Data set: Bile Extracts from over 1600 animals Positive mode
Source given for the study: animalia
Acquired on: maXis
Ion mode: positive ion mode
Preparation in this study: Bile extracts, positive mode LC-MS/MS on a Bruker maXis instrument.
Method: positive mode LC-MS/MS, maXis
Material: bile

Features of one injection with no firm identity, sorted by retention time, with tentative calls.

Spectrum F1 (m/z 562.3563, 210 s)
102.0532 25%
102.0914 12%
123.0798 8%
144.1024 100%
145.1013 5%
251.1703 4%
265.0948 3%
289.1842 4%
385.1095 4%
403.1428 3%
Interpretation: C27H49N5NaO6+; most likely C27H49N5O6 as [M+Na]+. No structure assigned. This ion alone may not settle the call.

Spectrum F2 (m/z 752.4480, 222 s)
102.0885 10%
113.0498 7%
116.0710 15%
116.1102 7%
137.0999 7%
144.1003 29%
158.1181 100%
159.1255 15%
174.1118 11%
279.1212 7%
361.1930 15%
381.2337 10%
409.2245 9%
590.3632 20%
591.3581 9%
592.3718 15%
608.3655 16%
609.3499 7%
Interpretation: Low-mass fragments fit 158.1181 C8H16NO2+, 116.0710 C5H10NO2+.

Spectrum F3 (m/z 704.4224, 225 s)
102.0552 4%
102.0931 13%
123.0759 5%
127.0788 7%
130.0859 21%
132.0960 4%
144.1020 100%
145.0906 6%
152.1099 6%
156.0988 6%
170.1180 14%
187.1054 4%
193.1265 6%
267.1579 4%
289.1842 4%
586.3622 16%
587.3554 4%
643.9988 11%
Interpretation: Assigned ions: 586.3622 C30H52NO10+, 144.1020 C7H14NO2+, 130.0859 C6H12NO2+. Tentative composition C35H62NO13+.

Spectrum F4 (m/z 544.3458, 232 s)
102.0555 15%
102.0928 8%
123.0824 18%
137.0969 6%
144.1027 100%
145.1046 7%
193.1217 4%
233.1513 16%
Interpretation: Low-mass fragments fit 144.1027 C7H14NO2+, 137.0969 C9H13O+, 102.0555 C4H8NO2+.

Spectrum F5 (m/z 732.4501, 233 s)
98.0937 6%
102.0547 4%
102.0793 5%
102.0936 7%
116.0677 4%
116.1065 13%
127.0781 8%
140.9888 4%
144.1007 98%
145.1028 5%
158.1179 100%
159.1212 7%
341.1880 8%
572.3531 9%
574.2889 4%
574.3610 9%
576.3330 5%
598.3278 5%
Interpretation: Peaks explained: 158.1179 C8H16NO2+, 144.1007 C7H14NO2+. Tentative composition C37H66NO13+.

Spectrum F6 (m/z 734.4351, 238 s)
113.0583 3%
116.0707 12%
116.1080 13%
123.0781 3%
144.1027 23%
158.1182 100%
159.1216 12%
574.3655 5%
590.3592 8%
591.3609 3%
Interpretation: Low-mass fragments fit 158.1182 C8H16NO2+, 144.1027 C7H14NO2+, 116.1080 C6H14NO+, 116.0707 C5H10NO2+.

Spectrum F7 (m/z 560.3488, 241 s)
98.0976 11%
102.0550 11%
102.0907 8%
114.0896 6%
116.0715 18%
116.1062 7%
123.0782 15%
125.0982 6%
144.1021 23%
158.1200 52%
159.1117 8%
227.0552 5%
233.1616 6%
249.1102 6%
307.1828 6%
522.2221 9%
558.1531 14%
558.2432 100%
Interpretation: Low-mass fragments fit 116.0715 C5H10NO2+, 102.0550 C4H8NO2+, 98.0976 C6H12N+.

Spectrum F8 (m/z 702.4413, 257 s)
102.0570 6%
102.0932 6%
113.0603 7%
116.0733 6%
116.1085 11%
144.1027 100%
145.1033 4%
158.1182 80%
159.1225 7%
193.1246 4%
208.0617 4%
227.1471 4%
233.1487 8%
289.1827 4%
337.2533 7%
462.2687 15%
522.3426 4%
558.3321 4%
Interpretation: Fragment formulas: 158.1182 C8H16NO2+, 144.1027 C7H14NO2+. Tentative composition C36H64NO12+. Likely class: Organooxygen compounds.

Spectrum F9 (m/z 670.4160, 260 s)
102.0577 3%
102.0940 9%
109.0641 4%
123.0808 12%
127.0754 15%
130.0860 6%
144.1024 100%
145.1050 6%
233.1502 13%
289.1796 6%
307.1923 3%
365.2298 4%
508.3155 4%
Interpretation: C35H60NO11+; most likely C35H59NO11 as [M+H]+. No structure assigned.

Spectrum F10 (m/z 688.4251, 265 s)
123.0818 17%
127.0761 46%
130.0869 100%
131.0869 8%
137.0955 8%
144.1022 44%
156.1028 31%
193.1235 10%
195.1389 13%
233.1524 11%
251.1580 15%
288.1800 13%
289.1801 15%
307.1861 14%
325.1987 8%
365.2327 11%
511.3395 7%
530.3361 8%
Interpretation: Fragments: 289.1801 C18H25O3+, 195.1389 C12H19O2+, 156.1028 C8H14NO2+, 144.1022 C7H14NO2+, 130.0869 C6H12NO2+, 127.0761 C7H11O2+. Tentative composition C35H62NO12+.

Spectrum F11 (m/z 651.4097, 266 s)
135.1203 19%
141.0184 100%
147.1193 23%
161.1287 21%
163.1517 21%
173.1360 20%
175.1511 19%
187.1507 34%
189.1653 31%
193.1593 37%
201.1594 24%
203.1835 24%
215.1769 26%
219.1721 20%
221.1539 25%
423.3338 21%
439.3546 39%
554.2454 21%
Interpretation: Fragments: 439.3546 C30H47O2+, 423.3338 C22H47O7+, 221.1539 C14H21O2+, 219.1721 C15H23O+, 193.1593 C13H21O+, 141.0184 C6H5O4+. Tentative composition C36H59O10+. Some main peaks are unassigned, so the spectrum may be mixed.

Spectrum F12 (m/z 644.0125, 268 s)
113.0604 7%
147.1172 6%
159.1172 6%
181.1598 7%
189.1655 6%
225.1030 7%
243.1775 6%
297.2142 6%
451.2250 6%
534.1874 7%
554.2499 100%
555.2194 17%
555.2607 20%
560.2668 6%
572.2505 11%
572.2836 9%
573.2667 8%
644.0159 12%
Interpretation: Low-mass fragments fit 159.1172 C12H15+, 147.1172 C11H15+, 113.0604 C6H9O2+.

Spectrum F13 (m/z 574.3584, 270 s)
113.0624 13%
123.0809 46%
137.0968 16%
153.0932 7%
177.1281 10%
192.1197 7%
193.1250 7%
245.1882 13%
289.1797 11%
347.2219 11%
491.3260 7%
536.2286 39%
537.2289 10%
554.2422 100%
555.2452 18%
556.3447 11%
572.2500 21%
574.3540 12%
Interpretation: Precursor loses H2O to 556.3447. Low-mass fragments fit 137.0968 C9H13O+.

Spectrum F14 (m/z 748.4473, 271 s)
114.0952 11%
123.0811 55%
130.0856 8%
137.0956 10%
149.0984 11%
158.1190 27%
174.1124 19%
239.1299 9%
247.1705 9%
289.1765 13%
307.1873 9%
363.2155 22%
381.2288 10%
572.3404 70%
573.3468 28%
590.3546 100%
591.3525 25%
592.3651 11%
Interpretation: Assigned ions: 591.3525 C26H55O14+, 590.3546 C29H52NO11+, 573.3468 C26H53O13+, 572.3404 C29H50NO10+, 363.2155 C21H31O5+, 123.0811 C8H11O+. Tentative composition C37H66NO14+.

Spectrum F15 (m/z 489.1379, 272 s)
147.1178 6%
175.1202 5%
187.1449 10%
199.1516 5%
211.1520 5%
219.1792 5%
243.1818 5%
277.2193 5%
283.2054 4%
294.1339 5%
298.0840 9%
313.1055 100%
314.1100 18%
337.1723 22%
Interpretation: Precursor loses C6H8O6 to 313.1055. Low-mass fragments fit 147.1178 C11H15+.

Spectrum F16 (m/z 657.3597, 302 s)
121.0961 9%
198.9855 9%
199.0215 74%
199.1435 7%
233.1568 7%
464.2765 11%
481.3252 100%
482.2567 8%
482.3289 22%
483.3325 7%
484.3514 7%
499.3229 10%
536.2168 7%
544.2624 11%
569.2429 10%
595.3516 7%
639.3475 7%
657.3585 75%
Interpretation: Fragment formulas: 639.3475 C35H52NaO9+, 595.3516 C32H51O10+, 481.3252 C29H46NaO4+, 199.0215 C6H8NaO6+. Tentative composition C35H54NaO10+.

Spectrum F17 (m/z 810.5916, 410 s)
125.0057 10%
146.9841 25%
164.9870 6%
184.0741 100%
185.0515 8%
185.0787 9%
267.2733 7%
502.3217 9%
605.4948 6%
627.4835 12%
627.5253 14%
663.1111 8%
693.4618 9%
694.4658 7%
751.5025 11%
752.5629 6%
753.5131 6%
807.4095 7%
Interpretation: Likely the lipid PC 38:4 (C46H84NO8P, [M+H]+). This scan alone may not settle the call.

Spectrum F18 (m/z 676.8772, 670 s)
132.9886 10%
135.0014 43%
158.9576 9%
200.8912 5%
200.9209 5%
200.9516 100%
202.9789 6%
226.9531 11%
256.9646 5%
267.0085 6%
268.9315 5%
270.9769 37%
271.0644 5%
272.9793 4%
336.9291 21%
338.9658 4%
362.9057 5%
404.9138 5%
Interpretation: Reads as inorganic or metal-containing ion.

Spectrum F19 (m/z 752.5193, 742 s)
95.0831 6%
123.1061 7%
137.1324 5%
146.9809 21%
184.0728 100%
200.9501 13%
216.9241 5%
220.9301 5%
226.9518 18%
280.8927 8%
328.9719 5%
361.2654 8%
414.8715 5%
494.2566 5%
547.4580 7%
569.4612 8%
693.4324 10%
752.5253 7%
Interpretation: Assigned ions: 184.0728 C5H15NO4P+, 137.1324 C10H17+. Likely the lipid PC 34:5 (C42H74NO8P, [M+H]+).
